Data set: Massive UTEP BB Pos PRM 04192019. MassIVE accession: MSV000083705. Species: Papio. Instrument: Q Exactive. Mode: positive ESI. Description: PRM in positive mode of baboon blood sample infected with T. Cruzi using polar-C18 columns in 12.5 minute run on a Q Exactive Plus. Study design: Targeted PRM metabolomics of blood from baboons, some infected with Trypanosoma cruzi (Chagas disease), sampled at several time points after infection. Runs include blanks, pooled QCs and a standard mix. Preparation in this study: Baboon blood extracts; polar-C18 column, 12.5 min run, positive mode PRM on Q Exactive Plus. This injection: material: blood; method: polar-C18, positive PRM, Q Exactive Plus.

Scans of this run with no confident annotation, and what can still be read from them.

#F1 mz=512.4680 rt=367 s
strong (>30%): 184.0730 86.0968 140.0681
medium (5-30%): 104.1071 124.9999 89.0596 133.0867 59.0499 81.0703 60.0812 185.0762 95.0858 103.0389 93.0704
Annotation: Fragments with one fitting formula: 104.1071 C5H14NO+, 103.0389 C4H7O3+, 95.0858 C7H11+, 93.0704 C7H9+, 89.0596 C4H9O2+, 86.0968 C5H12N+, 81.0703 C6H9+, 60.0812 C3H10N+, 59.0499 C3H7O+. No confident formula. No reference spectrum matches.

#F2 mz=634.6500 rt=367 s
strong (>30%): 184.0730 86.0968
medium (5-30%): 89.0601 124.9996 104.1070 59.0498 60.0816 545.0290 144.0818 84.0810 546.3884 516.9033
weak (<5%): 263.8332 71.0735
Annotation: Fragments with one fitting formula: 144.0818 C10H10N+, 104.1070 C5H14NO+, 89.0601 C4H9O2+, 86.0968 C5H12N+, 84.0810 C5H10N+, 60.0816 C3H10N+, 59.0498 C3H7O+. No confident formula. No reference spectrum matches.

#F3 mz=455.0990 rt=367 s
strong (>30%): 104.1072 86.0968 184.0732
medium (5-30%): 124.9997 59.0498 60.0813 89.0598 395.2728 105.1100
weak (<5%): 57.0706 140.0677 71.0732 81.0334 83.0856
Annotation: Fragments with one fitting formula: 104.1072 C5H14NO+, 89.0598 C4H9O2+, 86.0968 C5H12N+, 60.0813 C3H10N+, 59.0498 C3H7O+. No confident formula. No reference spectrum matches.

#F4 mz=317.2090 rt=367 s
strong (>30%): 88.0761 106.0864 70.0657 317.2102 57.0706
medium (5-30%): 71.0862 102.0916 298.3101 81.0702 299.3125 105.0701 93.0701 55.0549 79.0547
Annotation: Fragments with one fitting formula: 106.0864 C4H12NO2+, 105.0701 C8H9+, 93.0701 C7H9+, 88.0761 C4H10NO+, 81.0702 C6H9+, 79.0547 C6H7+, 71.0862 C5H11+, 70.0657 C4H8N+, 57.0706 C4H9+, 55.0549 C4H7+. No confident formula. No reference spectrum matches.

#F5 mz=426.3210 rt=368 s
strong (>30%): 59.0498 [C3H7O+]
medium (5-30%): 57.0706 [C4H9+] 173.1534 [C10H21O2+] 159.1377 [C9H19O2+] 184.0730 115.1118 [C7H15O+] 103.0756 [C5H11O2+] 86.0967 316.1317 103.0545 [C8H7+] 307.2257 [C19H31O3+]
weak (<5%): 217.1790 [C12H25O3+] 409.3143 168.0804 [C12H10N+]
Annotation: Likely formula C24H40O5 ([M+NH4]+, ion C24H44NO5+). This scan alone may not settle the call. Confidence 0.86.

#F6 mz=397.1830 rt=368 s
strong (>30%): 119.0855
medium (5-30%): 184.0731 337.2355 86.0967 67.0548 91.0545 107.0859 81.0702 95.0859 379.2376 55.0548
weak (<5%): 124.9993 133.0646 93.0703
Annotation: Fragments with one fitting formula: 107.0859 C8H11+, 95.0859 C7H11+, 91.0545 C7H7+, 86.0967 C5H12N+, 81.0702 C6H9+, 67.0548 C5H7+, 55.0548 C4H7+. No confident formula. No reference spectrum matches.

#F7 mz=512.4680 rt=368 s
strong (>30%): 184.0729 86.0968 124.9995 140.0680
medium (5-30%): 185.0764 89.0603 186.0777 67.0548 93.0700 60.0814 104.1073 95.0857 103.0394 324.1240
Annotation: Fragments with one fitting formula: 104.1073 C5H14NO+, 103.0394 C4H7O3+, 95.0857 C7H11+, 93.0700 C7H9+, 89.0603 C4H9O2+, 86.0968 C5H12N+, 67.0548 C5H7+, 60.0814 C3H10N+. No confident formula. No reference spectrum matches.

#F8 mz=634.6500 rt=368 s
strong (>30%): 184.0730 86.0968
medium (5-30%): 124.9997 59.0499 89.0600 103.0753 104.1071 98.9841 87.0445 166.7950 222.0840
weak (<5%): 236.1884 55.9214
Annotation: Fragments with one fitting formula: 104.1071 C5H14NO+, 89.0600 C4H9O2+, 87.0445 C4H7O2+, 86.0968 C5H12N+, 59.0499 C3H7O+. No confident formula. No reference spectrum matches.

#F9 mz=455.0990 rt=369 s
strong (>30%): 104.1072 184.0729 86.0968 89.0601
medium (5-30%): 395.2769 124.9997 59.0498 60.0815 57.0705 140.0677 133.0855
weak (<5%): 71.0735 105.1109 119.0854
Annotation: Fragments with one fitting formula: 104.1072 C5H14NO+, 89.0601 C4H9O2+, 86.0968 C5H12N+, 60.0815 C3H10N+, 59.0498 C3H7O+, 57.0705 C4H9+. No confident formula. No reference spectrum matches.

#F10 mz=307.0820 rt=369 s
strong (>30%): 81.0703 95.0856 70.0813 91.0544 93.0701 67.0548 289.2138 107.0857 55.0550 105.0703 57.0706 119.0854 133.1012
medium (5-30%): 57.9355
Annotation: Ion formula probably C16H11N4O3+. This spectrum alone may not be enough to confirm it.

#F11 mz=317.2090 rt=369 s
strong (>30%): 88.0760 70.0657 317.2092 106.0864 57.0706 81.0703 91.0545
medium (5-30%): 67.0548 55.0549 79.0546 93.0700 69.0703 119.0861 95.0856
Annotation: Fragments with one fitting formula: 119.0861 C9H11+, 106.0864 C4H12NO2+, 95.0856 C7H11+, 93.0700 C7H9+, 91.0545 C7H7+, 88.0760 C4H10NO+, 81.0703 C6H9+, 79.0546 C6H7+, 70.0657 C4H8N+, 69.0703 C5H9+, 67.0548 C5H7+, 57.0706 C4H9+, 55.0549 C4H7+. Tentative formulas, best first: C15H29N2O5+ (score 0.50, explains 97%). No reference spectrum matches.

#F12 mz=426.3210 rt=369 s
strong (>30%): 59.0498 [C3H7O+]
medium (5-30%): 184.0729 173.1536 [C10H21O2+] 57.0705 [C4H9+] 115.1118 [C7H15O+] 86.0967 159.1375 [C9H19O2+] 334.2444 81.0703 [C6H9+] 103.0753 [C5H11O2+] 93.0700 [C7H9+] 67.0547 [C5H7+] 79.0545 [C6H7+] 409.3145
Annotation: Likely formula C24H40O5 ([M+NH4]+, ion C24H44NO5+). This scan alone may not settle the call. Confidence 0.87.

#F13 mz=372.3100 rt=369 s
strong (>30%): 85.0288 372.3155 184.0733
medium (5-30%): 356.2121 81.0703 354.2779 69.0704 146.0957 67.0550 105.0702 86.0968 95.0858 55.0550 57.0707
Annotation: Fragments with one fitting formula: 105.0702 C8H9+, 95.0858 C7H11+, 86.0968 C5H12N+, 85.0288 C4H5O2+, 81.0703 C6H9+, 69.0704 C5H9+, 67.0550 C5H7+, 57.0707 C4H9+, 55.0550 C4H7+. No confident formula. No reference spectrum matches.

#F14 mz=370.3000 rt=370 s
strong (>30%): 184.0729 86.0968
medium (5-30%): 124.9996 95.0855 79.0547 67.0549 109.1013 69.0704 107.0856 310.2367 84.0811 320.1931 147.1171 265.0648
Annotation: Fragments with one fitting formula: 147.1171 C11H15+, 109.1013 C8H13+, 95.0855 C7H11+, 86.0968 C5H12N+, 84.0811 C5H10N+, 79.0547 C6H7+, 69.0704 C5H9+, 67.0549 C5H7+. No confident formula. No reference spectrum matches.

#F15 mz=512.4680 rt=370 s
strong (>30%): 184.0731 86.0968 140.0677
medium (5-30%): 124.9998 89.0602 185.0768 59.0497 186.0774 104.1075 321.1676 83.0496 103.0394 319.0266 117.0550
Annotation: Fragments with one fitting formula: 117.0550 C5H9O3+, 104.1075 C5H14NO+, 103.0394 C4H7O3+, 89.0602 C4H9O2+, 86.0968 C5H12N+, 59.0497 C3H7O+. No confident formula. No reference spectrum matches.

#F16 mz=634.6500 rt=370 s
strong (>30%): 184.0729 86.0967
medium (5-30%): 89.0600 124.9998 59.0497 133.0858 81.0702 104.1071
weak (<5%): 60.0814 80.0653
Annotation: Fragments with one fitting formula: 104.1071 C5H14NO+, 89.0600 C4H9O2+, 86.0967 C5H12N+, 81.0702 C6H9+, 59.0497 C3H7O+. No confident formula. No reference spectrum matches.

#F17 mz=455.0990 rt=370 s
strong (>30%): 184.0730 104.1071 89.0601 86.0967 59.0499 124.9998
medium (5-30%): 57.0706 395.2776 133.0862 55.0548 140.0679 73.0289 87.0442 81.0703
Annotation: Fragments with one fitting formula: 104.1071 C5H14NO+, 89.0601 C4H9O2+, 87.0442 C4H7O2+, 86.0967 C5H12N+, 81.0703 C6H9+, 73.0289 C3H5O2+, 59.0499 C3H7O+, 57.0706 C4H9+, 55.0548 C4H7+. No confident formula. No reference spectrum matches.

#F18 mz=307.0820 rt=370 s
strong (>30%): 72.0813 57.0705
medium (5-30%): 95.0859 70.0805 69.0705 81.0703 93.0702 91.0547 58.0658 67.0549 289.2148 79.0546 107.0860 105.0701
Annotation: Ion formula probably C15H15O7+. This spectrum alone may not be enough to confirm it.

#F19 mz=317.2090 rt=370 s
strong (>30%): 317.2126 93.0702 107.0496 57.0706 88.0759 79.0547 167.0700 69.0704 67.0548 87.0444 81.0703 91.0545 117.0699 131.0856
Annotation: Tentative formulas, best first: C15H29N2O5+ (score 0.55, explains 96%). Top candidate: [M+H]+ of C15H28N2O5. Assuming C15H29N2O5+: fragment formulas: 167.0700 C9H11O3+, 131.0856 C10H11+, 117.0699 C9H9+, 107.0496 C7H7O+, 93.0702 C7H9+, 91.0545 C7H7+, 88.0759 C4H10NO+, 87.0444 C4H7O2+, 81.0703 C6H9+, 79.0547 C6H7+, 69.0704 C5H9+, 67.0548 C5H7+, 57.0706 C4H9+. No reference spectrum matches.

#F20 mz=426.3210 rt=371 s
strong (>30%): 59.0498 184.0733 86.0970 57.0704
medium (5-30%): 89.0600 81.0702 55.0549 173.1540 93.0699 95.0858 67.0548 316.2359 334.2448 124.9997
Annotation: Fragments with one fitting formula: 95.0858 C7H11+, 89.0600 C4H9O2+, 86.0970 C5H12N+, 81.0702 C6H9+, 67.0548 C5H7+, 59.0498 C3H7O+, 57.0704 C4H9+, 55.0549 C4H7+. No confident formula. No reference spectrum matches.

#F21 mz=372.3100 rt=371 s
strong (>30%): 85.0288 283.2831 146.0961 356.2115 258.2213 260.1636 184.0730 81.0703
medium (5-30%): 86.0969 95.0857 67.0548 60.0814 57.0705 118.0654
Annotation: Fragments with one fitting formula: 118.0654 C8H8N+, 95.0857 C7H11+, 86.0969 C5H12N+, 85.0288 C4H5O2+, 81.0703 C6H9+, 67.0548 C5H7+, 60.0814 C3H10N+, 57.0705 C4H9+. No confident formula. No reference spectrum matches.

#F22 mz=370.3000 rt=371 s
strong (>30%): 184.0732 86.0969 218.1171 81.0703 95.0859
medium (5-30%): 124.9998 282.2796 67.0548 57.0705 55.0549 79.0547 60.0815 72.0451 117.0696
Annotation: Fragments with one fitting formula: 95.0859 C7H11+, 86.0969 C5H12N+, 81.0703 C6H9+, 79.0547 C6H7+, 72.0451 C3H6NO+, 67.0548 C5H7+, 60.0815 C3H10N+, 57.0705 C4H9+, 55.0549 C4H7+. No confident formula. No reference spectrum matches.

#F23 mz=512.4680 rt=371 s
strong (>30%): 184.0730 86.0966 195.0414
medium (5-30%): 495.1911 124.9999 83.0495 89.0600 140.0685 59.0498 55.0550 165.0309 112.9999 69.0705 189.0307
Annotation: Fragments with one fitting formula: 89.0600 C4H9O2+, 86.0966 C5H12N+, 69.0705 C5H9+, 59.0498 C3H7O+, 55.0550 C4H7+. No confident formula. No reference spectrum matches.

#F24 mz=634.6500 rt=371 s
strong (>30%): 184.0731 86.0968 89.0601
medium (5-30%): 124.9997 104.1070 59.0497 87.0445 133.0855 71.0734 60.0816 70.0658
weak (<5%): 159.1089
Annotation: Fragments with one fitting formula: 104.1070 C5H14NO+, 89.0601 C4H9O2+, 87.0445 C4H7O2+, 86.0968 C5H12N+, 70.0658 C4H8N+, 60.0816 C3H10N+, 59.0497 C3H7O+. No confident formula. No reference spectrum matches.

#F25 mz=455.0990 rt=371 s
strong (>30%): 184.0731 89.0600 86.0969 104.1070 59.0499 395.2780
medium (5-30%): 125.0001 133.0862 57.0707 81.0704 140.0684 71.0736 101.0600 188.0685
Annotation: Fragments with one fitting formula: 104.1070 C5H14NO+, 89.0600 C4H9O2+, 86.0969 C5H12N+, 81.0704 C6H9+, 59.0499 C3H7O+, 57.0707 C4H9+. No confident formula. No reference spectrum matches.

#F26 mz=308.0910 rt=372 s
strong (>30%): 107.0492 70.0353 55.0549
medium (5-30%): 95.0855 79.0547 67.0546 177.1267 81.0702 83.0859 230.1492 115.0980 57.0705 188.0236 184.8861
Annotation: Fragments with one fitting formula: 95.0855 C7H11+, 83.0859 C6H11+, 81.0702 C6H9+, 79.0547 C6H7+, 67.0546 C5H7+, 57.0705 C4H9+, 55.0549 C4H7+. No confident formula. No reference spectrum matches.

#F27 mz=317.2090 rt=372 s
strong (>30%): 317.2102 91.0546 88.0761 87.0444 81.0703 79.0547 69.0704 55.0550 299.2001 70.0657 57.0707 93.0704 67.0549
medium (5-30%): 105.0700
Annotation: Mass differences fit H2O to 299.2001. Fragments with one fitting formula: 105.0700 C8H9+, 93.0704 C7H9+, 91.0546 C7H7+, 88.0761 C4H10NO+, 87.0444 C4H7O2+, 81.0703 C6H9+, 79.0547 C6H7+, 70.0657 C4H8N+, 69.0704 C5H9+, 67.0549 C5H7+, 57.0707 C4H9+, 55.0550 C4H7+. Tentative formulas, best first: C15H29N2O5+ (score 0.18, explains 95%). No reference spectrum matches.

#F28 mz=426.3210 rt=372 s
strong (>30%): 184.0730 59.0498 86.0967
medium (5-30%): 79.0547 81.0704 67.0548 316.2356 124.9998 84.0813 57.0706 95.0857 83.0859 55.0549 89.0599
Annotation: Fragments with one fitting formula: 95.0857 C7H11+, 89.0599 C4H9O2+, 86.0967 C5H12N+, 84.0813 C5H10N+, 83.0859 C6H11+, 81.0704 C6H9+, 79.0547 C6H7+, 67.0548 C5H7+, 59.0498 C3H7O+, 57.0706 C4H9+, 55.0549 C4H7+. No confident formula. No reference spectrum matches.

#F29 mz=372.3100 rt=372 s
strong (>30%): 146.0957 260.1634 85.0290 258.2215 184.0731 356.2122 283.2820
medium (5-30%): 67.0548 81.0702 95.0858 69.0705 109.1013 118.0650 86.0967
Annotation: Fragments with one fitting formula: 109.1013 C8H13+, 95.0858 C7H11+, 86.0967 C5H12N+, 85.0290 C4H5O2+, 81.0702 C6H9+, 69.0705 C5H9+, 67.0548 C5H7+. No confident formula. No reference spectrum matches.
